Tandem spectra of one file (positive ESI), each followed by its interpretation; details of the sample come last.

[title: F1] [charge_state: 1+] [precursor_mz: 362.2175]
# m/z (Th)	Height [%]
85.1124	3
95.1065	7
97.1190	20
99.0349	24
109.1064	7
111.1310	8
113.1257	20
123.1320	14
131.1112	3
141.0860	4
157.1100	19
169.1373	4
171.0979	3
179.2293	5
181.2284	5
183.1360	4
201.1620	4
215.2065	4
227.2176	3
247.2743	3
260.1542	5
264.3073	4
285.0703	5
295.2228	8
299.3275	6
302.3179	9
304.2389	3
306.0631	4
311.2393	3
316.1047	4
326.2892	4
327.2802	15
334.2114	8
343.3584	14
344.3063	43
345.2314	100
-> The ion is C17H32NO7+. This scan alone may not settle the call. Much of the strong signal is not assigned to this ion. Elutes at 7.3 min.

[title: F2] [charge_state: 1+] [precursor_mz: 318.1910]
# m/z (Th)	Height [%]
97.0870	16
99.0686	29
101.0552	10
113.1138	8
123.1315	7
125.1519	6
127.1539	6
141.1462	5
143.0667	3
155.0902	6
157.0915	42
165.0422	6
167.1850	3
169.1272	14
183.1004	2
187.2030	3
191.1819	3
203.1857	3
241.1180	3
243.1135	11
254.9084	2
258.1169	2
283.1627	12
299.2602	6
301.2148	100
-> The ion is C15H28NO6+. This scan alone may not settle the call. Much of the strong signal is not assigned to this ion. Elutes at 7.2 min.

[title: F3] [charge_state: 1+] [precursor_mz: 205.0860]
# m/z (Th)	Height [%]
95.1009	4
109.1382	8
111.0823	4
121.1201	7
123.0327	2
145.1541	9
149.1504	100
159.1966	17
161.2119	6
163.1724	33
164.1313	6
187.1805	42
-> Best ion formula, uncertain: C12H13O3+. This scan alone may not settle the call. Much of the strong signal is not assigned to this ion. Elutes at 7.3 min.

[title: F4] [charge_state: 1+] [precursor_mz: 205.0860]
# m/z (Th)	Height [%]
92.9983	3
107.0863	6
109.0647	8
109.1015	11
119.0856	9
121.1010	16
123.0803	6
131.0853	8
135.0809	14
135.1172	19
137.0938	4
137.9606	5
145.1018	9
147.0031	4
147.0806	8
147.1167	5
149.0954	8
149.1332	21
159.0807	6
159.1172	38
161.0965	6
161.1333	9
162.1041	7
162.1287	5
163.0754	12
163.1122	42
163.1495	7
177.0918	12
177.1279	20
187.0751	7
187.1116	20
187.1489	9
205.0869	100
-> Best ion formula, uncertain: C12H13O3+. This scan alone may not settle the call. Elutes at 7.3 min.

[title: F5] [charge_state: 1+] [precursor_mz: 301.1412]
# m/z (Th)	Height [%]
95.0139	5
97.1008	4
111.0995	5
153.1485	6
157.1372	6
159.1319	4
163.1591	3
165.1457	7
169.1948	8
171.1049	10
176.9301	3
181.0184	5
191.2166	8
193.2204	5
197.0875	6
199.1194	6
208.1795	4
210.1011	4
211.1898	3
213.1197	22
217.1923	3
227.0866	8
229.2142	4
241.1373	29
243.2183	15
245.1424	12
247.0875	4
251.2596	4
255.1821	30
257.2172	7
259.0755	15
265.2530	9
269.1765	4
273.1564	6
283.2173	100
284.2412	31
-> Best ion formula, uncertain: C16H22NaO4+. This scan alone may not settle the call. Much of the strong signal is not assigned to this ion. Elutes at 7.3 min.

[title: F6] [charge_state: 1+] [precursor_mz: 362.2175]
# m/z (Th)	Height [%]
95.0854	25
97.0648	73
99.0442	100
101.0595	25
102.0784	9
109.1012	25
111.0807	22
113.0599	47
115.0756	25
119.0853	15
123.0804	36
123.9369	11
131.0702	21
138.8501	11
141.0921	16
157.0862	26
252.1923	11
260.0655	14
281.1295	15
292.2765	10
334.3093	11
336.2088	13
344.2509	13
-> C17H32NO7+; most likely C17H28O7 as [M+NH4]+. No structure assigned. Confidence 0.78. Elutes at 7.3 min.
Peaks:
m/z 157.0862 C8H13O3+
m/z 141.0921 C8H13O2+
m/z 131.0702 C6H11O3+
m/z 123.0804 C8H11O+
m/z 119.0853 C9H11+
m/z 115.0756 C6H11O2+
m/z 113.0599 C6H9O2+
m/z 111.0807 C7H11O+
m/z 109.1012 C8H13+
m/z 101.0595 C5H9O2+
m/z 99.0442 C5H7O2+
m/z 97.0648 C6H9O+
m/z 95.0854 C7H11+

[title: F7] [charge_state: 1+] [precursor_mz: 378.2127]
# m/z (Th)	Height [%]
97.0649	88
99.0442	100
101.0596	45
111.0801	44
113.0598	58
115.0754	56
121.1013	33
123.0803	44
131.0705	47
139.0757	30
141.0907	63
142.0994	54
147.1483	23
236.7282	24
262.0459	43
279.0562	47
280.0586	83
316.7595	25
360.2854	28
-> By mass alone: 131.0705 C6H11O3+, 121.1013 C9H13+, 115.0754 C6H11O2+, 113.0598 C6H9O2+, 99.0442 C5H7O2+, 97.0649 C6H9O+. Elutes at 7.2 min.

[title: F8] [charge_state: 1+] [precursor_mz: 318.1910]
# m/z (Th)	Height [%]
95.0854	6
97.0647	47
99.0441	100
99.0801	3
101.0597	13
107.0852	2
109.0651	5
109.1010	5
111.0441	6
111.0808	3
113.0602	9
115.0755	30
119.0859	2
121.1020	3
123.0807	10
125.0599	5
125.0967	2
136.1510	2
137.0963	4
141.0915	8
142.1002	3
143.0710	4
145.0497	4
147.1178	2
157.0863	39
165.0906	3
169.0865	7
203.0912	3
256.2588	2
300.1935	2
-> C15H28NO6+; most likely C15H24O6 as [M+NH4]+. No structure assigned. Confidence 0.87. Elutes at 7.2 min.
Peaks:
m/z 169.0865 C9H13O3+
m/z 157.0863 C8H13O3+
m/z 145.0497 C6H9O4+
m/z 143.0710 C7H11O3+
m/z 141.0915 C8H13O2+
m/z 125.0599 C7H9O2+
m/z 123.0807 C8H11O+
m/z 115.0755 C6H11O2+
m/z 113.0602 C6H9O2+
m/z 111.0441 C6H7O2+
m/z 109.1010 C8H13+
m/z 109.0651 C7H9O+
m/z 101.0597 C5H9O2+
m/z 99.0441 C5H7O2+
m/z 97.0647 C6H9O+
m/z 95.0854 C7H11+
Ranked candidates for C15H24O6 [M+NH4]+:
CC=COC1C(C2COC(C)(C)O2)OC2OC(C)(C)OC21: 11%
none of these: 89%

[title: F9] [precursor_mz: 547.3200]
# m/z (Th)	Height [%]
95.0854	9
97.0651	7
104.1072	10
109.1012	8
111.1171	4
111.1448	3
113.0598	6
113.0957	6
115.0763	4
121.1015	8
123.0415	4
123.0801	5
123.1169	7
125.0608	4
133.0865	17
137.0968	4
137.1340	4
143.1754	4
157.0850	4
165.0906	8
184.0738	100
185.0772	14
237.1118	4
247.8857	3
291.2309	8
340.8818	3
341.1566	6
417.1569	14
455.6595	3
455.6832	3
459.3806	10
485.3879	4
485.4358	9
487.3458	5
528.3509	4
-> By mass alone: 133.0865 C6H13O3+, 123.1169 C9H15+, 121.1015 C9H13+, 113.0598 C6H9O2+, 109.1012 C8H13+, 104.1072 C5H14NO+, 97.0651 C6H9O+, 95.0854 C7H11+. Often a marker: 133.0865 (polyethylene glycol unit); isomers are possible. Elutes at 7.3 min.

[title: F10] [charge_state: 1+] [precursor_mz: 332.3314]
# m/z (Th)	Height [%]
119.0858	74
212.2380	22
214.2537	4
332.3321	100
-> [M]+ of C23H42N; probably dodecyl-[(4-ethylphenyl)methyl]-dimethylazanium, CCCCCCCCCCCC[N+](C)(C)Cc1ccc(CC)cc1 or a near isomer. Class: Benzene and substituted derivatives. Confidence 0.72. Elutes at 7.2 min.
Peaks:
m/z 332.3321 C23H42N+ precursor
m/z 214.2537 C14H32N+
m/z 212.2380 C14H30N+
m/z 119.0858 C9H11+
Ranked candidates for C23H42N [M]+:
dodecyl-[(4-ethylphenyl)methyl]-dimethylazanium, CCCCCCCCCCCC[N+](C)(C)Cc1ccc(CC)cc1: 72%
none of these: 28%

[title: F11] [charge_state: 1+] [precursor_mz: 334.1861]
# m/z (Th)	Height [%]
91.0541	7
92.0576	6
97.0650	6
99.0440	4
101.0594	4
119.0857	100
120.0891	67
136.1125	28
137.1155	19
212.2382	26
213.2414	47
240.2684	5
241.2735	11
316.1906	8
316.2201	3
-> By mass alone: 136.1125 C9H14N+, 119.0857 C9H11+, 97.0650 C6H9O+, 91.0541 C7H7+. Elutes at 7.1 min.

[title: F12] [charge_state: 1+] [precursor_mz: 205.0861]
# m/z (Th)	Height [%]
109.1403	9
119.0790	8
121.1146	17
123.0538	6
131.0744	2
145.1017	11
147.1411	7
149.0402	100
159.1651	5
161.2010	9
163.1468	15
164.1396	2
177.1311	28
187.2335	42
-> Best ion formula, uncertain: C12H13O3+. This scan alone may not settle the call. Much of the strong signal is not assigned to this ion. Elutes at 7.1 min.

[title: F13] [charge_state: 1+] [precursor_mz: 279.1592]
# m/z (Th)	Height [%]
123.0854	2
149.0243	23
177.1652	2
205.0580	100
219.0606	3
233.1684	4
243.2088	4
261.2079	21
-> The ion is C16H23O4+. This scan alone may not settle the call. Much of the strong signal is not assigned to this ion. Elutes at 7.2 min.

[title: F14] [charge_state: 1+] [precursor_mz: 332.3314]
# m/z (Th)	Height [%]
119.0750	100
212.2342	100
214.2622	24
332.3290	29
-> Best ion formula, uncertain: C23H42N+. This scan alone may not settle the call. Much of the strong signal is not assigned to this ion. Elutes at 7.2 min.

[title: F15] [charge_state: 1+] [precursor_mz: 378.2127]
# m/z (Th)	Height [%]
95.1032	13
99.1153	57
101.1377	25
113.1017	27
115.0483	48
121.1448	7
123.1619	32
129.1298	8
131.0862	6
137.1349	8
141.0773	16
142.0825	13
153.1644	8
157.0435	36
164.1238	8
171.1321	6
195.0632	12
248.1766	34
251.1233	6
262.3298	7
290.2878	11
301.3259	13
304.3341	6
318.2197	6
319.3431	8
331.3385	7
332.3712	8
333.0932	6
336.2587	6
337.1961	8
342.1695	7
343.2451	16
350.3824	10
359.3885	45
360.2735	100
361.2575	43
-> By mass alone: 153.1644 C11H21+, 141.0773 C5H9N4O+, 131.0862 C10H11+. Elutes at 7.3 min.

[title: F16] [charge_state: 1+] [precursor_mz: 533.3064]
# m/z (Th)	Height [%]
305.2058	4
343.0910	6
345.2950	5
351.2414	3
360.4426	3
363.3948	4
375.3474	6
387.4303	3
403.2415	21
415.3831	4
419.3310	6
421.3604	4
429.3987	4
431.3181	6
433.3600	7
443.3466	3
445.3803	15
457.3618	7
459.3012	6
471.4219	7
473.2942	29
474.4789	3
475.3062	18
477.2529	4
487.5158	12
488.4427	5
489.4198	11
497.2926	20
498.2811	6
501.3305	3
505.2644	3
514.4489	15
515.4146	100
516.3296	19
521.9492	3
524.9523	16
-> Best ion formula, uncertain: C28H46NaO8+. This scan alone may not settle the call. Much of the strong signal is not assigned to this ion. Elutes at 7.2 min.

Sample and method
Source: Homo sapiens
Instrument: LTQ Orbitrap Velos
Extract: chloroform/methanol lipid phase (MPLEx)
Method: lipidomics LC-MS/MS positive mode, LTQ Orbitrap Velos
Time: 48 h
Material: hepatocarcinoma cell line cells
Treatment: mock infection (no virus)
Data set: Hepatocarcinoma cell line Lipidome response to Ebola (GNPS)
Tags: omics, lipidomics, Ebola
Repository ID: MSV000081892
